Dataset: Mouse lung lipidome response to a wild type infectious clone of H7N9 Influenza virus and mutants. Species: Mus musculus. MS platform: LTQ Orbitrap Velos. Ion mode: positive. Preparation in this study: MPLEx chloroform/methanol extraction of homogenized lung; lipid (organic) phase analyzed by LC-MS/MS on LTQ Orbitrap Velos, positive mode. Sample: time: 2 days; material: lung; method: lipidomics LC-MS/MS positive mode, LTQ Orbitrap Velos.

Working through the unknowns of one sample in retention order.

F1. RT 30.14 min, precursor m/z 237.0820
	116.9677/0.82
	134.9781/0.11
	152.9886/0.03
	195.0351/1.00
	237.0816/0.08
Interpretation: Probably not a sample metabolite as such: calcium adduct ion, CaC8H21O3S+. Estimated probability 0.93.

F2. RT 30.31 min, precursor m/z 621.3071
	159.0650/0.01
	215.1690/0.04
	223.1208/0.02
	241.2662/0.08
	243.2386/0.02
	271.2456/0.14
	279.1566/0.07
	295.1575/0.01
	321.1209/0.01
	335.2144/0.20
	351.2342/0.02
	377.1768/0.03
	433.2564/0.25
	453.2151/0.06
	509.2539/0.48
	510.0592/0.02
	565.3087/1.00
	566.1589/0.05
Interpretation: Composition C33H51O7P2+; not identified further. A better scan would help confirm this.

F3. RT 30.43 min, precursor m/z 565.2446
	147.1160/0.06 (C11H15+)
	159.0796/0.15 (C11H11O+)
	175.0147/0.07 (C6H8O4P+)
	213.1624/0.06 (C16H21+)
	215.1419/0.32 (C15H19O+)
	223.0506/1.00 (C11H12O3P+)
	241.0610/0.14 (C11H14O4P+)
	243.1729/0.06 (C17H23O+)
	271.2044/0.33 (C19H27O+)
	279.1131/0.47 (C15H20O3P+)
	297.1239/0.10 (C15H22O4P+)
	321.0269/0.06 (C11H15O7P2+)
	335.1747/0.07
	377.0894/0.21 (C15H23O7P2+)
	397.0582/0.15 (C17H19O7P2+)
	453.1204/0.36 (C21H27O7P2+)
	509.1820/0.30 (C25H35O7P2+ loss of C4H8)
	565.2449/0.19 (precursor)
Interpretation: Best ion formula, uncertain: C29H43O7P2+. Estimated probability 0.58.

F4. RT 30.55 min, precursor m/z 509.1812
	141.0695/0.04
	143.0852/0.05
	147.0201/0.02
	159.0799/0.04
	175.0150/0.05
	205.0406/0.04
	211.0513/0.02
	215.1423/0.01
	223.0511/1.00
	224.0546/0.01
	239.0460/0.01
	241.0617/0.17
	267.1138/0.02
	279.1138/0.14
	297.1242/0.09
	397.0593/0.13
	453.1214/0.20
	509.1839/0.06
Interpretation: Likely metal adduct ion. Estimated probability 0.66.

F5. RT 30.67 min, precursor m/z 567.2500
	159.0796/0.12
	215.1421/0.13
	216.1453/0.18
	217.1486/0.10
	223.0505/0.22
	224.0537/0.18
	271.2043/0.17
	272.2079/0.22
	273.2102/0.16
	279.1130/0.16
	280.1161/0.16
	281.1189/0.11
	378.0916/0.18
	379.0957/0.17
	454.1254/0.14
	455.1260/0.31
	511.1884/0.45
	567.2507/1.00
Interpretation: Mass differences fit C4H8 to 511.1884.

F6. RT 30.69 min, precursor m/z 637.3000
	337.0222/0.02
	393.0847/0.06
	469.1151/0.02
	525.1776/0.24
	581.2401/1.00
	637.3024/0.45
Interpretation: Tentative formulas, best first: C29H49O15+ (score 0.38, explains 100%); C27H50NaO15+ (score 0.09, explains 100%); C33H49O10S+ (score 0.08, explains 100%). Mass differences fit C4H8 to 581.2401.

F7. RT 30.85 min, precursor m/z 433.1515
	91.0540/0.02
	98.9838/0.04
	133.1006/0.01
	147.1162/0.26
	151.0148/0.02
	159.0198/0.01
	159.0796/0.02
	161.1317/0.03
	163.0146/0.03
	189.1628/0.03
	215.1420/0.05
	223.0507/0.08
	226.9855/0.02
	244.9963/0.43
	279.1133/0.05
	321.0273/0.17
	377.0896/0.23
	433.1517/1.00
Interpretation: Tentative formulas, best first: C19H31O7P2+ (score 0.25, explains 100%). Mass differences fit C4H8 to 377.0896. Small ions: 161.1317 C12H17+, 147.1162 C11H15+.

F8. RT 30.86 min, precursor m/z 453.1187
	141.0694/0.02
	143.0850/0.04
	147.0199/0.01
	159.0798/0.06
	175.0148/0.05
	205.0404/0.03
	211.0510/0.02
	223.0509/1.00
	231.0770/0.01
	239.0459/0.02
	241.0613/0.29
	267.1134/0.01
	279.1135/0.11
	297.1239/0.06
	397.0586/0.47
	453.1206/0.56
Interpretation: Tentative formulas, best first: C21H27O7P2+ (score 0.15, explains 100%). Mass differences fit C4H8 to 397.0586.

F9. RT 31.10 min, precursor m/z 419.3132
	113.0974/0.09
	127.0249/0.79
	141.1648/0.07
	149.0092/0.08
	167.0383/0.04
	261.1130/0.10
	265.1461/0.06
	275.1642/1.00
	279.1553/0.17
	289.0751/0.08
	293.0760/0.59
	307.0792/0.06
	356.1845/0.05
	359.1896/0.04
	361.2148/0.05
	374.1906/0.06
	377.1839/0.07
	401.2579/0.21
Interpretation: Best ion formula, uncertain: C26H43O4+. Some main peaks are unassigned, so the spectrum may be mixed.

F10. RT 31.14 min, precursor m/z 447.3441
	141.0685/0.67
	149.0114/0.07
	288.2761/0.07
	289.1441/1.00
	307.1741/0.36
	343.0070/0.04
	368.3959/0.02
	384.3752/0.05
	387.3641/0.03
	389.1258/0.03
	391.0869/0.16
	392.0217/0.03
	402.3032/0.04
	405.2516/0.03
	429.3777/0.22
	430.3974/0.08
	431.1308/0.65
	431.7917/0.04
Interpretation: Best ion formula, uncertain: C28H47O4+. Some main peaks are unassigned, so the spectrum may be mixed.

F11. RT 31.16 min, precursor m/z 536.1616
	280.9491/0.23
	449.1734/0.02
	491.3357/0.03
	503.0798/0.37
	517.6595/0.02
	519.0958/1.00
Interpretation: Likely siloxane background ion. A better scan would help confirm this. Estimated probability 0.93.

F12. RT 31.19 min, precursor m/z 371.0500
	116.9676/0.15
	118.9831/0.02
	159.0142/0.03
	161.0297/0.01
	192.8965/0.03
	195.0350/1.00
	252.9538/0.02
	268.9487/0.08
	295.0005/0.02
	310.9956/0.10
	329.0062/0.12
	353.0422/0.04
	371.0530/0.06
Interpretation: Likely metal adduct ion. A better scan would help confirm this. Estimated probability 0.71.

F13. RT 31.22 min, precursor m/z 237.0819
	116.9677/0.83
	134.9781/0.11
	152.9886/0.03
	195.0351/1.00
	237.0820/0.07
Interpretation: Probably not a sample metabolite as such: calcium adduct ion, CaC8H21O3S+. Estimated probability 0.93.

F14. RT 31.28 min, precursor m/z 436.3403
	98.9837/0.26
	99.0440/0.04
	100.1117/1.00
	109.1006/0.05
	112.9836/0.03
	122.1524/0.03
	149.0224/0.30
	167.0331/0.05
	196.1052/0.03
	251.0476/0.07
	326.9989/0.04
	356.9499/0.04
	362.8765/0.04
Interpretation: Small ions: 109.1006 C8H13+, 100.1117 C6H14N+.

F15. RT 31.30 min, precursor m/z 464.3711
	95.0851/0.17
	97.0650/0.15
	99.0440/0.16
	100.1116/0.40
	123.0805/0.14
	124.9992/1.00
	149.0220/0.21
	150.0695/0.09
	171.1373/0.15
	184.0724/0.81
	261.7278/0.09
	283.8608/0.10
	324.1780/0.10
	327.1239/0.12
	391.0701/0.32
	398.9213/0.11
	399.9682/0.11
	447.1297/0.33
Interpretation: Small ions: 171.1373 C10H19O2+, 123.0805 C8H11O+, 100.1116 C6H14N+, 99.0440 C5H7O2+, 97.0650 C6H9O+, 95.0851 C7H11+.

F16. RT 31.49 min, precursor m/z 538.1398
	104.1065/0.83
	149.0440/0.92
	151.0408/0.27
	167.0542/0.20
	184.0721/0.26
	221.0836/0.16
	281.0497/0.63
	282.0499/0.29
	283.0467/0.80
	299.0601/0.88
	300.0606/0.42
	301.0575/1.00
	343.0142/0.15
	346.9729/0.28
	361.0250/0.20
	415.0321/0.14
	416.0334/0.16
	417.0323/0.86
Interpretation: Small ions: 104.1065 C5H14NO+.

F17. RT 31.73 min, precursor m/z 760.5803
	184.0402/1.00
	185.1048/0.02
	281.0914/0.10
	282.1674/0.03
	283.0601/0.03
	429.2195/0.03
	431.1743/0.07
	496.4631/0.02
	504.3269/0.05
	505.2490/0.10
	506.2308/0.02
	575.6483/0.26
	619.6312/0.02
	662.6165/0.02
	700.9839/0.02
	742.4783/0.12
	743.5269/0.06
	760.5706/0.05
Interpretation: Best ion formula, uncertain: C42H83NO8P+.

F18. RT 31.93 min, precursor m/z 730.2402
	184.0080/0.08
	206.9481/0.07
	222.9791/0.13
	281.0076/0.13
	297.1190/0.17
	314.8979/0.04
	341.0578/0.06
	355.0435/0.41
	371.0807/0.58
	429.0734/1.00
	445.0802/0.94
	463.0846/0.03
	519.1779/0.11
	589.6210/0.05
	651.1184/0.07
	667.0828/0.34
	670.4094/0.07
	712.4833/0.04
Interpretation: Tentative formulas, best first: C34H40N3O15+ (score 0.16, explains 73%).

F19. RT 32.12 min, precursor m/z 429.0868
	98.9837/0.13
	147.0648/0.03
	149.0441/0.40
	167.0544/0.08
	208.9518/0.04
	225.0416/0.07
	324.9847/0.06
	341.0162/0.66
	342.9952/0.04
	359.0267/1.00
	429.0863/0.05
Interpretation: Likely siloxane background ion. Estimated probability 0.95.

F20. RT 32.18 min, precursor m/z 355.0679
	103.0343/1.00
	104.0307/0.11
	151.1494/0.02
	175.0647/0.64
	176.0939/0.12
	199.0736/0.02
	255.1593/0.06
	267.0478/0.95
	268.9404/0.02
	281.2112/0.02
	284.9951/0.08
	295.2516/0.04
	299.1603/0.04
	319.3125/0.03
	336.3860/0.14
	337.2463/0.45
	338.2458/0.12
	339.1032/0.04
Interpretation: Likely siloxane background ion. A better scan would help confirm this. Estimated probability 0.93.

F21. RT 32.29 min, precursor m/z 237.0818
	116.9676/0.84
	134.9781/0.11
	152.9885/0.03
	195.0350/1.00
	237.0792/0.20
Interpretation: Probably not a sample metabolite as such: calcium adduct ion, CaC8H21O3S+. Estimated probability 0.93.

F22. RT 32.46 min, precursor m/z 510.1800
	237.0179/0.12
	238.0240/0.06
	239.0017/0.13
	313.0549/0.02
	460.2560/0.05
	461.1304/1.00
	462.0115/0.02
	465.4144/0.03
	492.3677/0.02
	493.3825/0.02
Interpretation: Unknown.

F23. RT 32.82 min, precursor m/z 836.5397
	91.0539/0.08 (C7H7+)
	93.0695/0.08 (C7H9+)
	95.0853/0.12 (C7H11+)
	105.0692/0.08 (C8H9+)
	109.1006/0.11 (C8H13+)
	117.0695/0.07 (C9H9+)
	119.0849/0.09 (C9H11+)
	120.9655/0.13
	131.0849/0.10 (C10H11+)
	133.1006/0.07 (C10H13+)
	184.0722/0.24 (C5H15NO4P+)
	207.9968/0.63
	341.3033/0.21 (C21H41O3+)
	629.5449/0.12 (C41H73O4+)
	651.5309/1.00
	652.5970/0.09 (C44H78NO2+)
	748.4884/0.23 (C42H71NO8P+ loss of C4H8O2)
	749.4954/0.14
Interpretation: A weak lead: PS 40:6, C46H78NO10P, [M+H]+. Estimated probability 0.68.

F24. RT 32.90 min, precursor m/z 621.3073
	117.0095/0.09
	124.0057/0.04
	147.1159/0.03 (C11H15+)
	215.1418/0.04 (C15H19O+)
	223.0505/0.05 (C11H12O3P+)
	271.2043/0.09 (C19H27O+)
	279.1128/0.07 (C15H20O3P+)
	334.2398/0.03
	335.1750/0.05 (C19H28O3P+)
	348.2550/0.12
	349.2583/0.04
	366.2652/0.07
	377.0895/0.09 (C15H23O7P2+)
	433.1516/0.17 (C19H31O7P2+)
	453.1201/0.07 (C21H27O7P2+)
	509.1818/0.15 (C25H35O7P2+)
	565.2470/0.06 (C29H43O7P2+ loss of C4H8)
	621.3071/1.00 (precursor)
Interpretation: Best ion formula, uncertain: C33H51O7P2+. Estimated probability 0.69.
Structure candidates for C33H50O7P2 [M+H]+, most likely first: CC(C)(C)c1ccc(OP2OCC3(CO2)COP(=O)(Oc2ccc(C(C)(C)C)cc2C(C)(C)C)OC3)c(C(C)(C)C)c1: 0.51; other: 0.49

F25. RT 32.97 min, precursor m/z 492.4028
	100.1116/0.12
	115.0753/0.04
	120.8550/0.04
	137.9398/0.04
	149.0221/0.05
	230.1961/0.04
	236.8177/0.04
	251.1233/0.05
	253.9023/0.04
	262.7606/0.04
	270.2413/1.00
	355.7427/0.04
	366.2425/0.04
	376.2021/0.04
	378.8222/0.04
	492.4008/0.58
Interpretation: Tentative formulas, best first: C30H54NO4+ (score 0.58, explains 44%). The first would be C30H53NO4 as [M+H]+. If C30H54NO4+: fragment formulas: 270.2413 C16H32NO2+, 149.0221 C8H5O3+, 100.1116 C6H14N+.
